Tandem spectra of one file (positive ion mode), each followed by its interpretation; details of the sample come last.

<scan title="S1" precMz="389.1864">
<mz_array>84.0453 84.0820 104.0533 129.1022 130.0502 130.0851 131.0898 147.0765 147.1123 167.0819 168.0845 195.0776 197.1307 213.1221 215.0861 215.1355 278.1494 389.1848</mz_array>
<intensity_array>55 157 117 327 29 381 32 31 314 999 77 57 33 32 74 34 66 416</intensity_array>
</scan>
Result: By mass alone: 147.1123 C6H15N2O2+, 84.0453 C4H6NO+. Formula: undetermined. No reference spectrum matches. RT 0.5 min.

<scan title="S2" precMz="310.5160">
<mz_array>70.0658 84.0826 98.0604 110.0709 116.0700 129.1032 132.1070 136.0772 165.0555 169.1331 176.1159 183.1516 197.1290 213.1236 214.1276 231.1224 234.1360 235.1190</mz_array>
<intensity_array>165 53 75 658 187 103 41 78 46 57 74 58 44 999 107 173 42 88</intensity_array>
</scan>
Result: By mass alone: 110.0709 C5H8N3+, 98.0604 C5H8NO+, 70.0658 C4H8N+. Formula: undetermined. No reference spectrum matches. RT 0.6 min.

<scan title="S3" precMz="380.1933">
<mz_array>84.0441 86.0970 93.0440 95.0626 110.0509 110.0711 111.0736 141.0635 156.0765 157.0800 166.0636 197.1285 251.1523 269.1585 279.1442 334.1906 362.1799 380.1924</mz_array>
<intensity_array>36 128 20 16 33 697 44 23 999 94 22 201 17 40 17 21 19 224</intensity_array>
<ion>"" "C5H12N+" "" "" "" "C5H8N3+" "" "" "C6H10N3O2+" "" "" "C10H17N2O2+" "" "" "" "" "" "C17H26N5O5+ (precursor)"</ion>
</scan>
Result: Tentative composition C17H26N5O5+. RT 0.8 min.

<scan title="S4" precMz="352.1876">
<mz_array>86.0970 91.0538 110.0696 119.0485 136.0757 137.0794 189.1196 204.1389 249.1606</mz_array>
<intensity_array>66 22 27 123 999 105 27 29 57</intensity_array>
<ion>"C5H12N+" "" "" "C8H7O+" "C8H10NO+" "" "" "" "C14H21N2O2+"</ion>
</scan>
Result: Tentatively Tyr-Leu-Gly, CC(C)CC(NC(=O)C(N)Cc1ccc(O)cc1)C(=O)NCC(=O)O or a related isomer (C17H25N3O5, [M+H]+). RT 1.1 min.
Ranked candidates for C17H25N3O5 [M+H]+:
Tyr-Leu-Gly, CC(C)CC(NC(=O)C(N)Cc1ccc(O)cc1)C(=O)NCC(=O)O (0.18)
Tyr-Ile-Gly, CCC(C)C(NC(=O)C(N)Cc1ccc(O)cc1)C(=O)NCC(=O)O (0.05)
something else (0.77)

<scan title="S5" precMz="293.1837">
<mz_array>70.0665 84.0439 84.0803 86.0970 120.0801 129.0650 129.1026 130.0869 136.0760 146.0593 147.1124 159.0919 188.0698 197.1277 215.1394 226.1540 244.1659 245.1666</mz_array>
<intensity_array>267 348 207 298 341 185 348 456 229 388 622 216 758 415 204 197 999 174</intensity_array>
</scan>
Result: By mass alone: 147.1124 C6H15N2O2+, 130.0869 C6H12NO2+, 129.1026 C6H13N2O+, 129.0650 C5H9N2O2+, 120.0801 C8H10N+, 86.0970 C5H12N+, 84.0803 C5H10N+, 84.0439 C4H6NO+. Formula: undetermined. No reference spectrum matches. RT 1.5 min.

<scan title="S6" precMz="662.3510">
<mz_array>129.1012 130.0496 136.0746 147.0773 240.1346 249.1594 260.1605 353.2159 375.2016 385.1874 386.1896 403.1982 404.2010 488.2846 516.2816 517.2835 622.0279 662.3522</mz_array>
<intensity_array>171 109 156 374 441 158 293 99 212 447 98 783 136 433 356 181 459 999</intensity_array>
<ion>"C6H13N2O+" "C5H8NO3+" "" "C5H11N2O3+" "C11H18N3O3+" "C14H21N2O2+" "" "" "" "" "" "" "" "" "C26H38N5O6+" "" "" "C31H48N7O9+ (precursor)"</ion>
</scan>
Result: Tentative composition C31H48N7O9+. RT 3.0 min.

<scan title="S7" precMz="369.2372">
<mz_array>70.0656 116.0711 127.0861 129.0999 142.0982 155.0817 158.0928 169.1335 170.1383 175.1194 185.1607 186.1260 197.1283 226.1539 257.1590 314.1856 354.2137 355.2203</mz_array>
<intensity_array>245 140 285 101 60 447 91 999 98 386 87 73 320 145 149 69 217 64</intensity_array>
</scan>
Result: By mass alone: 116.0711 C5H10NO2+, 70.0656 C4H8N+. Ranked ion formulas (unconfirmed): C19H33N2O5+ (score 0.14, explains 70%). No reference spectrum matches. RT 3.3 min.

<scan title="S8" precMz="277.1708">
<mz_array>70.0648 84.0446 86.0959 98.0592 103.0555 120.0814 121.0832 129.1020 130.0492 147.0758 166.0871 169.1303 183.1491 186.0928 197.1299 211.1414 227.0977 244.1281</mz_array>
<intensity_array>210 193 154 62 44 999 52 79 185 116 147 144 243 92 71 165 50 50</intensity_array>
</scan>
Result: By mass alone: 120.0814 C8H10N+, 86.0959 C5H12N+, 84.0446 C4H6NO+, 70.0648 C4H8N+. Ranked ion formulas (unconfirmed): C19H21N2+ (score 0.32, explains 28%). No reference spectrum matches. RT 3.4 min.

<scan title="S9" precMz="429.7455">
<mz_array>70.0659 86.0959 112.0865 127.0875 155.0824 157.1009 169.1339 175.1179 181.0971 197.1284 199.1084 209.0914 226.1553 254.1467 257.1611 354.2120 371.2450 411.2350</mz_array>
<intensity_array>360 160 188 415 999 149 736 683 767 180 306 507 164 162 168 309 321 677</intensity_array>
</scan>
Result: By mass alone: 169.1339 C9H17N2O+, 157.1009 C12H13+, 127.0875 C6H11N2O+, 112.0865 C5H10N3+, 86.0959 C5H12N+, 70.0659 C4H8N+. Formula: undetermined. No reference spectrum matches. RT 3.5 min.

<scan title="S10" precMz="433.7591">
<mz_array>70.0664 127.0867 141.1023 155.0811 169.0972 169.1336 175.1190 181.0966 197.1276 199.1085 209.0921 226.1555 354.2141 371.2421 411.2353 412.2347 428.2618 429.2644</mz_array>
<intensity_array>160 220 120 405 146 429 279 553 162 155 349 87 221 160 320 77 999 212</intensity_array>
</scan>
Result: By mass alone: 127.0867 C6H11N2O+. Formula: undetermined. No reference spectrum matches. RT 3.5 min.

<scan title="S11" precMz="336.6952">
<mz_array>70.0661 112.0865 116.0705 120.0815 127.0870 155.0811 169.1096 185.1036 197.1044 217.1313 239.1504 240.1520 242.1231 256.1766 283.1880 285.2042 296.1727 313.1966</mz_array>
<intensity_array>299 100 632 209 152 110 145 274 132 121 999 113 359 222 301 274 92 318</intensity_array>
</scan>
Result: By mass alone: 127.0870 C6H11N2O+, 120.0815 C8H10N+, 116.0705 C5H10NO2+, 112.0865 C5H10N3+. Formula: undetermined. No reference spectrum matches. RT 3.5 min.

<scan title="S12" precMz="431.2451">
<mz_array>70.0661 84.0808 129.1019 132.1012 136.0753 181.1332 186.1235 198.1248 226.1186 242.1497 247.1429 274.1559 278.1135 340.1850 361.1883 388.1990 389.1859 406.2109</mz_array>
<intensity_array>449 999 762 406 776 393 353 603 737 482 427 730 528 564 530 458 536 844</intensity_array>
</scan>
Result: By mass alone: 84.0808 C5H10N+. Formula: undetermined. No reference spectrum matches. RT 3.7 min.

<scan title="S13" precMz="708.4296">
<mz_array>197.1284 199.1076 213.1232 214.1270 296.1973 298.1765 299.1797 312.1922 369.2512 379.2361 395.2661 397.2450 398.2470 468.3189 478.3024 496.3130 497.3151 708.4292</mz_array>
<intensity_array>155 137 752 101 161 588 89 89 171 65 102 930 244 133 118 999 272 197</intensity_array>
<ion>"C10H17N2O2+" "C9H15N2O3+" "C10H17N2O3+" "" "C15H26N3O3+" "" "" "" "" "" "" "" "" "" "" "C24H42N5O6+" "" "C34H58N7O9+ (precursor)"</ion>
</scan>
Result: Likely CC(C)C(NC(=O)C(NC(=O)C1CCCN1C(=O)C(N)C(C)O)C(C)C)C(=O)NC(C(=O)N1CCCC1C(=O)N1CCCC1C(=O)O)C(C)C or a close isomer (C34H57N7O9, [M+H]+). Likely class: Polypeptides. RT 3.7 min.
Ranked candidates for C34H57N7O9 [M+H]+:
CC(C)C(NC(=O)C(NC(=O)C1CCCN1C(=O)C(N)C(C)O)C(C)C)C(=O)NC(C(=O)N1CCCC1C(=O)N1CCCC1C(=O)O)C(C)C (0.79)
something else (0.21)

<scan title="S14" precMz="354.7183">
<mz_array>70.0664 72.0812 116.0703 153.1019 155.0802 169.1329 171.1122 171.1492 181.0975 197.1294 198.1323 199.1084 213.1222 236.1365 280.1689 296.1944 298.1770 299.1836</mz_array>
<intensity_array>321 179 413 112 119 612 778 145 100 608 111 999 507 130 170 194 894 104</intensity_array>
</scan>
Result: By mass alone: 116.0703 C5H10NO2+, 72.0812 C4H10N+. Formula: undetermined. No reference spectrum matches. RT 3.7 min.

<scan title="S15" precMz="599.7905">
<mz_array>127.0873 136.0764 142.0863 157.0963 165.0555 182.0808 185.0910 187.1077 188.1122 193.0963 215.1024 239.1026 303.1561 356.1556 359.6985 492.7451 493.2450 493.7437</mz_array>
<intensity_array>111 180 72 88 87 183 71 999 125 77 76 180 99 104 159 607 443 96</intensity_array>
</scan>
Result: By mass alone: 136.0764 C8H10NO+, 127.0873 C6H11N2O+. Formula: undetermined. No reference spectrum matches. RT 3.8 min.

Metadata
Source given for the study: food metagenome
MS platform: maXis
Setting: solid material, frozen
Method: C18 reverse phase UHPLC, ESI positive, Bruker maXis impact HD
Extract: ethanol-water (19:1)
Material: Cheese_sheep_hard
Dataset: GFOP - Food - Beverage - Data set 1
